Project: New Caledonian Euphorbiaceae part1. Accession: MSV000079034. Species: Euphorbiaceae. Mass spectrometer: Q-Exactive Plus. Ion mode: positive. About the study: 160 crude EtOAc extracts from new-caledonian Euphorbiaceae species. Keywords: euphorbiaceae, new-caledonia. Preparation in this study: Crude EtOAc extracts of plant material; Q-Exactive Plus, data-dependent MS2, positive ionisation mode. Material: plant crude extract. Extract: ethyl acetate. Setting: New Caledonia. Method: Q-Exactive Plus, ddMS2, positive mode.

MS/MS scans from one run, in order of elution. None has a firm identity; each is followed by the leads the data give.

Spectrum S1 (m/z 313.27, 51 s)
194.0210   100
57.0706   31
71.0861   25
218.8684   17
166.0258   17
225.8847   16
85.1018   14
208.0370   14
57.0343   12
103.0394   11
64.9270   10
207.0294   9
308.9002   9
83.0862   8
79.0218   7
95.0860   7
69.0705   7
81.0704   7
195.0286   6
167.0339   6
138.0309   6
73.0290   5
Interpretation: Small ions: 103.0394 C4H7O3+, 95.0860 C7H11+, 81.0704 C6H9+.

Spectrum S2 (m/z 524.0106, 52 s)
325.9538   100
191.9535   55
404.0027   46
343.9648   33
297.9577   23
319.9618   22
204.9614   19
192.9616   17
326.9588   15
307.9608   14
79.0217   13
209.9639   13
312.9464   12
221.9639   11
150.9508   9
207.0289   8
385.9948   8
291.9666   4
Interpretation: Likely inorganic or metal-containing ion. (p = 0.80)

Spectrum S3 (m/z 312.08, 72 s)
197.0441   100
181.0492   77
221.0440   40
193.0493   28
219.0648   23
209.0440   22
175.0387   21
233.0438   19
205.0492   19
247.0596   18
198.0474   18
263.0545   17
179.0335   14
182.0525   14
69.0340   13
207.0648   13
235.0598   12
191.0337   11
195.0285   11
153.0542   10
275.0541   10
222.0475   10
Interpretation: Small ions: 69.0340 C4H5O+.

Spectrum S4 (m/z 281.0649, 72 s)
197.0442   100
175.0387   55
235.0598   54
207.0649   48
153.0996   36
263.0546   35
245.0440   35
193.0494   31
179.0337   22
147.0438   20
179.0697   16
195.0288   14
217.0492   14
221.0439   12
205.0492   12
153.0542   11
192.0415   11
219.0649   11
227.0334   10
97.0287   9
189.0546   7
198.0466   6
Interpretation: Small ions: 97.0287 C5H5O2+.

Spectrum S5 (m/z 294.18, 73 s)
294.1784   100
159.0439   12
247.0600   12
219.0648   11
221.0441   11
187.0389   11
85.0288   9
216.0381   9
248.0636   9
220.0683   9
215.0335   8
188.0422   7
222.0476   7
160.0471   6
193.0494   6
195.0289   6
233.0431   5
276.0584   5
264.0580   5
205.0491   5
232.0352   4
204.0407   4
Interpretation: Small ions: 85.0288 C4H5O2+.

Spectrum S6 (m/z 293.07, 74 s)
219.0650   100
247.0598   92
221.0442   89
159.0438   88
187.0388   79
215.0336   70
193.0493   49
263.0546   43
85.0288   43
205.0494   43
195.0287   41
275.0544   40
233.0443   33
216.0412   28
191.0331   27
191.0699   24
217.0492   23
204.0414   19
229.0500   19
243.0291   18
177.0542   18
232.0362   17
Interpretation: Likely metal adduct ion. (p = 0.71)

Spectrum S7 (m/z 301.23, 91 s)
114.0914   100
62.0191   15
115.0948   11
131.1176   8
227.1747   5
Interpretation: Small ions: 131.1176 C6H15N2O+, 114.0914 C6H12NO+.

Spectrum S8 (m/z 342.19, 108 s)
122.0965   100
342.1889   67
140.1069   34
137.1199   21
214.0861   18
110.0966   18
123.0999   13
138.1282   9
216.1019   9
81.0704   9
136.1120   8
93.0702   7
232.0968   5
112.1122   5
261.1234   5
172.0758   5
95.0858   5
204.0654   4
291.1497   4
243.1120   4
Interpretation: C20H25N2O3+; most likely C20H24N2O3 as [M+H]+. No structure assigned. What was isolated is the M+1 isotope of that ion. (p = 0.74)
